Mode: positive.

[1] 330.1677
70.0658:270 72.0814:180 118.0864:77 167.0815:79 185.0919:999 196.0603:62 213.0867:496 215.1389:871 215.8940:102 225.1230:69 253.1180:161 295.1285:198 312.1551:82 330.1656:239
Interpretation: Tentatively Asp-Pro-Val, CC(C)C(NC(=O)C1CCCN1C(=O)C(N)CC(=O)O)C(=O)O or a related isomer (C14H23N3O6, [M+H]+). (p = 0.65). RT = 187 s.
Peaks: 70.0658 = C4H8N+; 72.0814 = C4H10N+; 118.0864 = C5H12NO2+; 167.0815 = C8H11N2O2+; 185.0919 = C8H13N2O3+; 196.0603 = C9H10NO4+; 213.0867 = C9H13N2O4+; 215.1389 = C10H19N2O3+; 225.1230 = C11H17N2O3+; 253.1180 = C12H17N2O4+ loss of C2H7NO2; 295.1285 = C14H19N2O5+ loss of H2O + NH3; 312.1551 = C14H22N3O5+ loss of H2O; 330.1656 = C14H24N3O6+ precursor
Ranked candidates for C14H23N3O6 [M+H]+: 65% Asp-Pro-Val, CC(C)C(NC(=O)C1CCCN1C(=O)C(N)CC(=O)O)C(=O)O; 35% something else

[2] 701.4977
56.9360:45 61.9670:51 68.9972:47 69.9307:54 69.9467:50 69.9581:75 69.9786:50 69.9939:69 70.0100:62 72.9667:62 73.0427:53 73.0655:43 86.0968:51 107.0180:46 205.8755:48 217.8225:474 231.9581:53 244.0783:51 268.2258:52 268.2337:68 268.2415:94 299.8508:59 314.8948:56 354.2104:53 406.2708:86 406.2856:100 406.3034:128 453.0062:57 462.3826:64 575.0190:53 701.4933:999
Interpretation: By mass alone: 86.0968 C5H12N+, 73.0655 C4H9O+. RT = 182 s

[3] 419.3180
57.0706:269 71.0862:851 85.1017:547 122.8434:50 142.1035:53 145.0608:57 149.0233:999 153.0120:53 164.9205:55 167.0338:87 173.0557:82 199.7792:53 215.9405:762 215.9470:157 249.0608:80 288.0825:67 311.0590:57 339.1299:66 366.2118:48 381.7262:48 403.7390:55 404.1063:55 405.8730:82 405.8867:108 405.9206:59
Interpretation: By mass alone: 173.0557 C6H9N2O4+, 145.0608 C5H9N2O3+, 85.1017 C6H13+, 71.0862 C5H11+, 57.0706 C4H9+. RT = 217 s

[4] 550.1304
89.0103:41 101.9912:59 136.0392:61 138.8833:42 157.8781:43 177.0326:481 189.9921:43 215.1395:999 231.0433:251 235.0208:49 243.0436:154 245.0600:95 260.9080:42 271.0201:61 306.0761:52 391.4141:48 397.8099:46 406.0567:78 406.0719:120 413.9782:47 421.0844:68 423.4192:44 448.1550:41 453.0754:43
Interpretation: Tentative composition C19H28N5O10S2+. A better scan would help confirm this. (p = 0.73). RT = 313 s.
Peaks: 136.0392 = C7H6NO2+; 177.0326 = C5H9N2O3S+; 189.9921 = C4H4N3O4S+; 215.1395 = C10H19N2O3+; 406.0567 = C13H16N3O10S+; 421.0844 = C14H21N4O7S2+; 453.0754 = C14H21N4O9S2+ loss of C5H7NO

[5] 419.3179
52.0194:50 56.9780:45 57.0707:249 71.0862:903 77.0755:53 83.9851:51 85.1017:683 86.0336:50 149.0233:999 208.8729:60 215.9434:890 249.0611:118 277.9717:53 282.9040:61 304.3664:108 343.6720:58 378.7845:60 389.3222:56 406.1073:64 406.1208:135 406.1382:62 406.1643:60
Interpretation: By mass alone: 85.1017 C6H13+, 71.0862 C5H11+, 57.0707 C4H9+. RT = 223 s

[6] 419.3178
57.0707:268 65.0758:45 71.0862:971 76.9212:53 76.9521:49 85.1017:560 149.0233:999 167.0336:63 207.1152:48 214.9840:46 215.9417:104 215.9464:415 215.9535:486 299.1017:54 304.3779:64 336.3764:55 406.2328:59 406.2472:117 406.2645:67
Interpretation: Ion C26H43O4+, likely [M+H]+ of C26H42O4; structure open. Likely class: Benzene and substituted derivatives. A better scan would help confirm this. (p = 0.81). RT = 253 s.
Peaks: 57.0707 = C4H9+; 71.0862 = C5H11+; 85.1017 = C6H13+; 149.0233 = C8H5O3+; 167.0336 = C8H7O4+
Ranked candidates for C26H42O4 [M+H]+: 21% Maxacalcitol, C=C1C(=CC=C2CCCC3(C)C2CCC3C(C)OCCC(C)(C)O)CC(O)CC1O; 6% Diisononyl phthalate, CC(C)CCCCCCOC(=O)c1ccccc1C(=O)OCCCCCCC(C)C; 4% Octyl decyl phthalate, CCCCCCCCCCOC(=O)c1ccccc1C(=O)OCCCCCCCC; 69% something else

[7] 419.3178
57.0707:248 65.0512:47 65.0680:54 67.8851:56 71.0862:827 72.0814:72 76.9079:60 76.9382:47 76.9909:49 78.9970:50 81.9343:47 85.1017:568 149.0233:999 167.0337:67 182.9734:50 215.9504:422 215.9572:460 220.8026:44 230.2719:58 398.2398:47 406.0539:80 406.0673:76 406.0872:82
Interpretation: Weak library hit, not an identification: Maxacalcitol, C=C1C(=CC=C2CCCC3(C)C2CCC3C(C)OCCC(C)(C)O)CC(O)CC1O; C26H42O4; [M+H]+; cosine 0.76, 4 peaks. Tentative formulas, best first: C26H43O4+ (score 0.30, explains 43%). By mass alone: 85.1017 C6H13+, 72.0814 C4H10N+, 71.0862 C5H11+, 57.0707 C4H9+. RT = 296 s

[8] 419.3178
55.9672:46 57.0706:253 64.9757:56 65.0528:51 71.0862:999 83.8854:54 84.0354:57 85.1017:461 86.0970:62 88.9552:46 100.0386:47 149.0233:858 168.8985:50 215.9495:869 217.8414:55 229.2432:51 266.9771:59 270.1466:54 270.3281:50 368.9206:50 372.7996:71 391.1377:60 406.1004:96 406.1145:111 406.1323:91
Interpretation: Ion C26H43O4+, likely [M+H]+ of C26H42O4; structure open. (p = 0.88). RT = 246 s.
Peaks: 57.0706 = C4H9+; 71.0862 = C5H11+; 85.1017 = C6H13+; 149.0233 = C8H5O3+
Ranked candidates for C26H42O4 [M+H]+: 26% Maxacalcitol, C=C1C(=CC=C2CCCC3(C)C2CCC3C(C)OCCC(C)(C)O)CC(O)CC1O; 8% Diisononyl phthalate, CC(C)CCCCCCOC(=O)c1ccccc1C(=O)OCCCCCCC(C)C; 4% Octyl decyl phthalate, CCCCCCCCCCOC(=O)c1ccccc1C(=O)OCCCCCCCC; 62% something else

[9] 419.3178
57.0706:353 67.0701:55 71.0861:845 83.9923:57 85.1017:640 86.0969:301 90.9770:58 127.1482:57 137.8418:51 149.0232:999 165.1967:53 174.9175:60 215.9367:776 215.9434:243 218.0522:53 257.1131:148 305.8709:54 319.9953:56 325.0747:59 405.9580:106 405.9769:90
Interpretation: By mass alone: 127.1482 C9H19+, 86.0969 C5H12N+, 85.1017 C6H13+, 71.0861 C5H11+, 57.0706 C4H9+. Commonly read as 86.0969 (leucine or isoleucine immonium), though other structures fit. RT = 190 s

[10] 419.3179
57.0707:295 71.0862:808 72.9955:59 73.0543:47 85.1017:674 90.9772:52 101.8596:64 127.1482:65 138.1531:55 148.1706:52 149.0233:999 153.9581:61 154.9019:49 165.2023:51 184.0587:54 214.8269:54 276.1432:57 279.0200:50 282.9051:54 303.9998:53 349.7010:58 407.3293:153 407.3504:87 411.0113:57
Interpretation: Tentative composition C26H43O4+. This spectrum alone may not be enough to confirm it. (p = 0.55). RT = 282 s.
Peaks: 57.0707 = C4H9+; 71.0862 = C5H11+; 85.1017 = C6H13+; 127.1482 = C9H19+; 149.0233 = C8H5O3+
Ranked candidates for C26H42O4 [M+H]+: 16% Diisononyl phthalate, CC(C)CCCCCCOC(=O)c1ccccc1C(=O)OCCCCCCC(C)C; 12% Maxacalcitol, C=C1C(=CC=C2CCCC3(C)C2CCC3C(C)OCCC(C)(C)O)CC(O)CC1O; 5% Bis(3,5,5-trimethylhexyl) phthalate, CC(CCOC(=O)c1ccccc1C(=O)OCCC(C)CC(C)(C)C)CC(C)(C)C; 4% Dinonyl phthalate, CCCCCCCCCOC(=O)c1ccccc1C(=O)OCCCCCCCCC; 63% something else

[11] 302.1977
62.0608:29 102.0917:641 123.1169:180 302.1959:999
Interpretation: [M+H]+ of C15H27NO5; best candidate, uncertain: CC1(C)CC(OC(=O)CCC(=O)O)CC(C)(C)N1CCO. (p = 0.65). RT = 317 s.
Peaks: 62.0608 = C2H8NO+; 102.0917 = C5H12NO+; 123.1169 = C9H15+; 302.1959 = C15H28NO5+ precursor
Ranked candidates for C15H27NO5 [M+H]+: 65% CC1(C)CC(OC(=O)CCC(=O)O)CC(C)(C)N1CCO; 5% CC1(C)CC(O)CC(C)(C)N1CCOC(=O)CCC(=O)O; 4% CCON1C(C)(C)CC(OC(=O)CCC(=O)O)CC1(C)C; 3% CC(O)N1C(C)(C)CC(OC(=O)CCC(=O)O)CC1(C)C; 23% something else

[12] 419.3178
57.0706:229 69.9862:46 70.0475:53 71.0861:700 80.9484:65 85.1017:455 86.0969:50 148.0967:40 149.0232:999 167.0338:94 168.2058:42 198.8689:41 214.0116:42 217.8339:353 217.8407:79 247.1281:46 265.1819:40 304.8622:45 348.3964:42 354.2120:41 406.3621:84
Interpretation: Ion C26H43O4+, likely [M+H]+ of C26H42O4; structure open. A better scan would help confirm this. (p = 0.82). RT = 274 s.
Peaks: 57.0706 = C4H9+; 71.0861 = C5H11+; 85.1017 = C6H13+; 149.0232 = C8H5O3+; 167.0338 = C8H7O4+
Ranked candidates for C26H42O4 [M+H]+: 29% Maxacalcitol, C=C1C(=CC=C2CCCC3(C)C2CCC3C(C)OCCC(C)(C)O)CC(O)CC1O; 6% Diisononyl phthalate, CC(C)CCCCCCOC(=O)c1ccccc1C(=O)OCCCCCCC(C)C; 4% bis(4,6-dimethylheptyl) benzene-1,2-dicarboxylate, CC(C)CC(C)CCCOC(=O)c1ccccc1C(=O)OCCCC(C)CC(C)C; 3% Octyl decyl phthalate, CCCCCCCCCCOC(=O)c1ccccc1C(=O)OCCCCCCCC; 58% something else

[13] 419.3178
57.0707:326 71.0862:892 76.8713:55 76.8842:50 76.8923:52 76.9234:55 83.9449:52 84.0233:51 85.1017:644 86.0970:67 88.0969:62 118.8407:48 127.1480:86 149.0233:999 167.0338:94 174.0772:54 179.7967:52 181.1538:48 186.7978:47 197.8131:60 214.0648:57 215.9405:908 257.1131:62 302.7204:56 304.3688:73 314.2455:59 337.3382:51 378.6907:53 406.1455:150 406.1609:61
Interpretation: Ion C26H43O4+, likely [M+H]+ of C26H42O4; structure open. Likely class: Benzene and substituted derivatives. (p = 0.89). RT = 204 s.
Peaks: 57.0707 = C4H9+; 71.0862 = C5H11+; 85.1017 = C6H13+; 127.1480 = C9H19+; 149.0233 = C8H5O3+; 167.0338 = C8H7O4+
Ranked candidates for C26H42O4 [M+H]+: 30% Diisononyl phthalate, CC(C)CCCCCCOC(=O)c1ccccc1C(=O)OCCCCCCC(C)C; 5% Bis(3,5,5-trimethylhexyl) phthalate, CC(CCOC(=O)c1ccccc1C(=O)OCCC(C)CC(C)(C)C)CC(C)(C)C; 3% bis(2,4-dimethylheptyl) benzene-1,2-dicarboxylate, CCCC(C)CC(C)COC(=O)c1ccccc1C(=O)OCC(C)CC(C)CCC; 62% something else

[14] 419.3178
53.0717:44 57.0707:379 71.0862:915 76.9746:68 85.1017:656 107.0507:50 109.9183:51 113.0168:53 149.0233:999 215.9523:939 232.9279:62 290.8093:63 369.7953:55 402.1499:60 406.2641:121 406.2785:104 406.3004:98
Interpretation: By mass alone: 85.1017 C6H13+, 71.0862 C5H11+, 57.0707 C4H9+. RT = 289 s

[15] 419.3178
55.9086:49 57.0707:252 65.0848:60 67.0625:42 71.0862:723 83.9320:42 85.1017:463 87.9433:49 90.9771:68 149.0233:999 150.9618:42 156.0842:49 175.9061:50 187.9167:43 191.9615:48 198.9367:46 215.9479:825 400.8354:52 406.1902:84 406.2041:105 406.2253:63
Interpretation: Ion C26H43O4+, likely [M+H]+ of C26H42O4; structure open. A better scan would help confirm this. (p = 0.79). RT = 240 s.
Peaks: 57.0707 = C4H9+; 71.0862 = C5H11+; 85.1017 = C6H13+; 149.0233 = C8H5O3+
Ranked candidates for C26H42O4 [M+H]+: 19% Maxacalcitol, C=C1C(=CC=C2CCCC3(C)C2CCC3C(C)OCCC(C)(C)O)CC(O)CC1O; 5% Diisononyl phthalate, CC(C)CCCCCCOC(=O)c1ccccc1C(=O)OCCCCCCC(C)C; 3% Octyl decyl phthalate, CCCCCCCCCCOC(=O)c1ccccc1C(=O)OCCCCCCCC; 73% something else

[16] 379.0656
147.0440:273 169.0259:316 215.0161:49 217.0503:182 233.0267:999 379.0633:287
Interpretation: [M+Na]+ of C15H16O10; best candidate, uncertain: Coumaroyl + C6H9O8, O=C(C=Cc1ccc(O)cc1)OC(C(=O)O)C(O)C(O)C(O)C(=O)O. (p = 0.64). RT = 318 s.
Peaks: 147.0440 = C9H7O2+; 169.0259 = C9H6NaO2+; 215.0161 = C6H8NaO7+; 217.0503 = C12H9O4+; 233.0267 = C6H10NaO8+; 379.0633 = C15H16NaO10+ precursor
Ranked candidates for C15H16O10 [M+Na]+: 64% Coumaroyl + C6H9O8, O=C(C=Cc1ccc(O)cc1)OC(C(=O)O)C(O)C(O)C(O)C(=O)O; 36% something else

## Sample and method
Source: Euploea core
Acquired on: Q Exactive
Study design: Untargeted metabolomics of a gut segment (midgut, MG1) from the butterfly Euploea core.
Dataset: Euploeacore ECMG1gutsegment untargeted mzxml
